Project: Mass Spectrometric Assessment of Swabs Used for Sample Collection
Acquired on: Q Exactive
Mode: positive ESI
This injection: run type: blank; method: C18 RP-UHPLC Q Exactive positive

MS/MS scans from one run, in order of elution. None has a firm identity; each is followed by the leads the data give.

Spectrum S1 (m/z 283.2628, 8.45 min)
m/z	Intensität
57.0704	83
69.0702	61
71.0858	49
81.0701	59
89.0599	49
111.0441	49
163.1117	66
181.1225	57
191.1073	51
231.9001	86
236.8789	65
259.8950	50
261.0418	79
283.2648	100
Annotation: Composition C18H35O2+; not identified further.
Peak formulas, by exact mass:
- 283.2648 precursor
- 81.0701 C6H9+
- 71.0858 C5H11+
- 69.0702 C5H9+
- 57.0704 C4H9+

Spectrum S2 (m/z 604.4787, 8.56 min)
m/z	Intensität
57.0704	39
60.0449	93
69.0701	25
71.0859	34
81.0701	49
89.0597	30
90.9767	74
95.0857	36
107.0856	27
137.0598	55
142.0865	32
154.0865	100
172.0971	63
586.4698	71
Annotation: Losses from the precursor: H2O to 586.4698. By mass alone: 172.0971 C8H14NO3+, 154.0865 C8H12NO2+, 142.0865 C7H12NO2+, 107.0856 C8H11+, 95.0857 C7H11+, 89.0597 C4H9O2+, 81.0701 C6H9+, 71.0859 C5H11+, 69.0701 C5H9+, 60.0449 C2H6NO+, 57.0704 C4H9+. Often a marker: 89.0597 (polyethylene glycol unit); isomers are possible.

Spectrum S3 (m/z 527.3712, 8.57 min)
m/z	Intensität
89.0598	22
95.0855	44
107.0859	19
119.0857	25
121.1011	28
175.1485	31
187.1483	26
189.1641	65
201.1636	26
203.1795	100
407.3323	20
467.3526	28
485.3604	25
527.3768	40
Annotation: Losses from the precursor: C2H2O to 485.3604. By mass alone: 119.0857 C9H11+, 107.0859 C8H11+, 95.0855 C7H11+, 89.0598 C4H9O2+. Often a marker: 89.0598 (polyethylene glycol unit); isomers are possible. Candidate ion formulas, none certain: C33H51O5+ (score 0.26, explains 92%). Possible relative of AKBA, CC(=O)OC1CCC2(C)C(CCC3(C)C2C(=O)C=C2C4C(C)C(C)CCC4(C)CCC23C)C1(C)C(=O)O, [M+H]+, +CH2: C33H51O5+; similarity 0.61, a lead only.

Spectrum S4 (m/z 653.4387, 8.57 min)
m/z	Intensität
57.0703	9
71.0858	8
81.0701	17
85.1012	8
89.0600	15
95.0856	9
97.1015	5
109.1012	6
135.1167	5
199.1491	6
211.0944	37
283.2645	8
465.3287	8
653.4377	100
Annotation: By mass alone: 135.1167 C10H15+, 109.1012 C8H13+, 97.1015 C7H13+, 95.0856 C7H11+, 89.0600 C4H9O2+, 85.1012 C6H13+, 81.0701 C6H9+, 71.0858 C5H11+, 57.0703 C4H9+. Often a marker: 89.0600 (polyethylene glycol unit); isomers are possible.

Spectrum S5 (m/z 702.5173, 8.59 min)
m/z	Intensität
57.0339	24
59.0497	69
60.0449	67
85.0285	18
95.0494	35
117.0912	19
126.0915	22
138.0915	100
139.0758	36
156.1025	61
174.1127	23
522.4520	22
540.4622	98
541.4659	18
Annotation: By mass alone: 174.1127 C8H16NO3+, 156.1025 C8H14NO2+, 139.0758 C8H11O2+, 138.0915 C8H12NO+, 126.0915 C7H12NO+, 117.0912 C6H13O2+, 95.0494 C6H7O+, 85.0285 C4H5O2+, 60.0449 C2H6NO+, 59.0497 C3H7O+, 57.0339 C3H5O+. Candidate ion formulas, none certain: C38H72NO10+ (score 0.19, explains 96%).

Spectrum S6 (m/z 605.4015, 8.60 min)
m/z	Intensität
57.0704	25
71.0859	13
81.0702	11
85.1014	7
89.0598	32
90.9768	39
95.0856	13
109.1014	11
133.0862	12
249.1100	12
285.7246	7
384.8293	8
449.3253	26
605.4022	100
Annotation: By mass alone: 133.0862 C6H13O3+, 109.1014 C8H13+, 95.0856 C7H11+, 89.0598 C4H9O2+, 85.1014 C6H13+, 81.0702 C6H9+, 71.0859 C5H11+, 57.0704 C4H9+. Often a marker: 133.0862 (polyethylene glycol unit), 89.0598 (polyethylene glycol unit); isomers are possible.

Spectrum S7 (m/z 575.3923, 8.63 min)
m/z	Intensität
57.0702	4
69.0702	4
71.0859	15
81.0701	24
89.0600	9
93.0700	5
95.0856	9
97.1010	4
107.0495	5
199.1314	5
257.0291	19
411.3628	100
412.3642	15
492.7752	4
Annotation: Best ion formula, uncertain: C34H55O7+.
Peak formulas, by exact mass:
- 411.3628 C29H47O+
- 107.0495 C7H7O+
- 97.1010 C7H13+
- 95.0856 C7H11+
- 93.0700 C7H9+
- 81.0701 C6H9+
- 71.0859 C5H11+
- 69.0702 C5H9+
- 57.0702 C4H9+

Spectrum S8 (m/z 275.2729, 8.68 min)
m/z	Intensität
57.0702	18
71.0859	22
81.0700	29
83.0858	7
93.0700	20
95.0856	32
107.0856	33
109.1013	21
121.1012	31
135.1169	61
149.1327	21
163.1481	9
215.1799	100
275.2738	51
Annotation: Composition C20H35+; not identified further.
Peak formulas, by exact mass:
- 275.2738 precursor
- 163.1481 C12H19+
- 149.1327 C11H17+
- 135.1169 C10H15+
- 109.1013 C8H13+
- 107.0856 C8H11+
- 95.0856 C7H11+
- 93.0700 C7H9+
- 83.0858 C6H11+
- 81.0700 C6H9+
- 71.0859 C5H11+
- 57.0702 C4H9+
Structure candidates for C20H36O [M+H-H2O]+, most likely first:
- icosa-9,11,14-trien-8-ol, CCCCCC=CCC=CC=CC(O)CCCCCCC (0.06)
- 6R,7S-Epoxy-3Z,9Z-eicosadiene, CCC=CCC1OC1CC=CCCCCCCCCCC (0.04)
- not listed (0.90)

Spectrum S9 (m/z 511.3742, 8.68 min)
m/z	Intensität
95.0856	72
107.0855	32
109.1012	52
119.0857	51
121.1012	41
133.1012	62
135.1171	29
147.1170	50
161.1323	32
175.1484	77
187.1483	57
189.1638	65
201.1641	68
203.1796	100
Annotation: Candidate ion formulas, none certain: C28H51N2O6+ (score 0.81, explains 96%). Under C28H51N2O6+: fragment formulas: 203.1796 C15H23+, 201.1641 C15H21+, 189.1638 C14H21+, 187.1483 C14H19+, 175.1484 C13H19+, 161.1323 C12H17+, 147.1170 C11H15+, 135.1171 C10H15+, 133.1012 C10H13+, 119.0857 C9H11+, 109.1012 C8H13+, 107.0855 C8H11+, 95.0856 C7H11+.

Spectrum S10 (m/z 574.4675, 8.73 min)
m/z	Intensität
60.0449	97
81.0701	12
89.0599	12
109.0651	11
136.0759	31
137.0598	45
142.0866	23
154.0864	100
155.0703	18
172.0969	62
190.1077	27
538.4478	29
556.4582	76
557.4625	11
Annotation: Best ion formula, uncertain: C32H64NO7+. Another ion of the same compound would help confirm this.
Peak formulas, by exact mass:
- 556.4582 C32H62NO6+ loss of H2O
- 538.4478 C32H60NO5+ loss of 2 H2O
- 190.1077 C8H16NO4+
- 172.0969 C8H14NO3+
- 155.0703 C8H11O3+
- 154.0864 C8H12NO2+
- 142.0866 C7H12NO2+
- 137.0598 C8H9O2+
- 136.0759 C8H10NO+
- 109.0651 C7H9O+
- 81.0701 C6H9+
- 60.0449 C2H6NO+

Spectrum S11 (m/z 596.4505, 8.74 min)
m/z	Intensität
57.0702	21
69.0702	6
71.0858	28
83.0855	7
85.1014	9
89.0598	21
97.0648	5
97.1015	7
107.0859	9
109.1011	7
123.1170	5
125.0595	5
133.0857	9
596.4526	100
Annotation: Candidate ion formulas, none certain: C34H62NO7+ (score 0.58, explains 92%). Under C34H62NO7+: assigned ions: 125.0595 C7H9O2+, 123.1170 C9H15+, 109.1011 C8H13+, 107.0859 C8H11+, 97.1015 C7H13+, 97.0648 C6H9O+, 85.1014 C6H13+, 83.0855 C6H11+, 71.0858 C5H11+, 69.0702 C5H9+, 57.0702 C4H9+.

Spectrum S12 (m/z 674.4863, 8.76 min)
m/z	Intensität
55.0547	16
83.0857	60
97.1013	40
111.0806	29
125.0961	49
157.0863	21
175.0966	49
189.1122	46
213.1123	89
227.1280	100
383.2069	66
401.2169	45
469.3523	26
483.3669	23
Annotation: Best ion formula, uncertain: C36H68NO10+.
Peak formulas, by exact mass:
- 483.3669 C28H51O6+
- 469.3523 C27H49O6+
- 401.2169 C20H33O8+
- 227.1280 C12H19O4+
- 213.1123 C11H17O4+
- 189.1122 C9H17O4+
- 175.0966 C8H15O4+
- 157.0863 C8H13O3+
- 111.0806 C7H11O+
- 97.1013 C7H13+
- 83.0857 C6H11+
- 55.0547 C4H7+

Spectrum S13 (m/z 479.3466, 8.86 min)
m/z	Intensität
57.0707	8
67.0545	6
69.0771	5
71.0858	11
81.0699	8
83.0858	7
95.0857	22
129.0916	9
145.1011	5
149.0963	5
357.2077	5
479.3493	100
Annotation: By mass alone: 149.0963 C10H13O+, 145.1011 C11H13+, 129.0916 C7H13O2+, 95.0857 C7H11+, 83.0858 C6H11+, 81.0699 C6H9+, 71.0858 C5H11+, 67.0545 C5H7+. Candidate ion formulas, none certain: C27H47N2O5+ (score 0.41, explains 76%).

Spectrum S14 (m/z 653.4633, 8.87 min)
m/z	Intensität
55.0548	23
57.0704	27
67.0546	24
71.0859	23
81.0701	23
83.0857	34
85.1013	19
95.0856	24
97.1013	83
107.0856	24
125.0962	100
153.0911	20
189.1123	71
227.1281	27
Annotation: Best ion formula, uncertain: C37H65O9+.
Peak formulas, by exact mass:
- 227.1281 C12H19O4+
- 189.1123 C9H17O4+
- 153.0911 C9H13O2+
- 107.0856 C8H11+
- 97.1013 C7H13+
- 95.0856 C7H11+
- 85.1013 C6H13+
- 83.0857 C6H11+
- 81.0701 C6H9+
- 71.0859 C5H11+
- 67.0546 C5H7+
- 57.0704 C4H9+
- 55.0548 C4H7+

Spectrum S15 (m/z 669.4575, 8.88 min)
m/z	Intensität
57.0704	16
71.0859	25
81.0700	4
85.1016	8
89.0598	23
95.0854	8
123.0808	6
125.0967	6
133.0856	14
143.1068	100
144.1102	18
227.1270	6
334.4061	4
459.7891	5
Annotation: Candidate ion formulas, none certain: C37H65O10+ (score 0.61, explains 67%). If right, neutral C37H64O10, [M+H]+. Under C37H65O10+: fragments: 227.1270 C12H19O4+, 143.1068 C8H15O2+, 123.0808 C8H11O+, 95.0854 C7H11+, 85.1016 C6H13+, 81.0700 C6H9+, 71.0859 C5H11+, 57.0704 C4H9+.

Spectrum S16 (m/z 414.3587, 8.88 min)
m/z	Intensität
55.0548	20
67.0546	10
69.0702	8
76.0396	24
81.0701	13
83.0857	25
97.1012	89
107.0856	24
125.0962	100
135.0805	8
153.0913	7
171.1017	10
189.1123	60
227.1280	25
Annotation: Candidate ion formulas, none certain: C24H48NO4+ (score 0.68, explains 97%). Under C24H48NO4+: fragment formulas: 227.1280 C12H19O4+, 189.1123 C9H17O4+, 171.1017 C9H15O3+, 153.0913 C9H13O2+, 135.0805 C9H11O+, 107.0856 C8H11+, 97.1012 C7H13+, 83.0857 C6H11+, 81.0701 C6H9+, 76.0396 C2H6NO2+, 69.0702 C5H9+, 67.0546 C5H7+, 55.0548 C4H7+.

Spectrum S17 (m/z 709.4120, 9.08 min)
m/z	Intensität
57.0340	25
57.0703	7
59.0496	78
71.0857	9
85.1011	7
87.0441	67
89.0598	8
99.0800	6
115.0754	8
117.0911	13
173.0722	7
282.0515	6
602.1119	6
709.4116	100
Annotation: By mass alone: 117.0911 C6H13O2+, 115.0754 C6H11O2+, 89.0598 C4H9O2+, 87.0441 C4H7O2+, 85.1011 C6H13+, 71.0857 C5H11+, 59.0496 C3H7O+, 57.0703 C4H9+, 57.0340 C3H5O+. Candidate ion formulas, none certain: C33H61N2O14+ (score 0.30, explains 88%).

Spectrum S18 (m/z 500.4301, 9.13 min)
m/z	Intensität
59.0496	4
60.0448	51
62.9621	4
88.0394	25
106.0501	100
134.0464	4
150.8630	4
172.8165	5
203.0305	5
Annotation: Best ion formula, uncertain: C29H58NO5+.
Peak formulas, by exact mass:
- 106.0501 C3H8NO3+
- 88.0394 C3H6NO2+
- 60.0448 C2H6NO+

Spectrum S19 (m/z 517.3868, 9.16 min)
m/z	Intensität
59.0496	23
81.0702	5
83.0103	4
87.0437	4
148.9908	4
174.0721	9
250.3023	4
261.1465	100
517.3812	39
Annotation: Best ion formula, uncertain: C30H54NaO5+.
Peak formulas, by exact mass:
- 517.3812 precursor
- 261.1465 C14H22NaO3+
- 87.0437 C4H7O2+
- 81.0702 C6H9+
- 59.0496 C3H7O+

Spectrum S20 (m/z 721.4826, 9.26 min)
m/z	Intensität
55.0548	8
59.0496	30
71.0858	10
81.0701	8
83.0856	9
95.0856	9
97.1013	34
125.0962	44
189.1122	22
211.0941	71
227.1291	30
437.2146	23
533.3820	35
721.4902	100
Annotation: Best ion formula, uncertain: C39H70NaO10+.
Peak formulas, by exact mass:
- 721.4902 precursor
- 533.3820 C30H54NaO6+
- 437.2146 C21H34NaO8+
- 211.0941 C9H16NaO4+
- 189.1122 C9H17O4+
- 97.1013 C7H13+
- 95.0856 C7H11+
- 83.0856 C6H11+
- 81.0701 C6H9+
- 71.0858 C5H11+
- 59.0496 C3H7O+
- 55.0548 C4H7+

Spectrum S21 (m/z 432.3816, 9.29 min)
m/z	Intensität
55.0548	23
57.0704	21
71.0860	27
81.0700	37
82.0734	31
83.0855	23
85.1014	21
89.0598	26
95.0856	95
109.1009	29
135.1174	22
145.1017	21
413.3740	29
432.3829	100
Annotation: By mass alone: 145.1017 C11H13+, 135.1174 C10H15+, 109.1009 C8H13+, 95.0856 C7H11+, 89.0598 C4H9O2+, 85.1014 C6H13+, 83.0855 C6H11+, 81.0700 C6H9+, 71.0860 C5H11+, 57.0704 C4H9+, 55.0548 C4H7+. Often a marker: 89.0598 (polyethylene glycol unit); isomers are possible.

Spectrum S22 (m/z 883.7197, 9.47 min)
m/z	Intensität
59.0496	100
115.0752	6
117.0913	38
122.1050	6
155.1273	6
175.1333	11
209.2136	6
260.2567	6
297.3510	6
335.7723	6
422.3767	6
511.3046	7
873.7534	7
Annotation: By mass alone: 117.0913 C6H13O2+, 115.0752 C6H11O2+, 59.0496 C3H7O+.
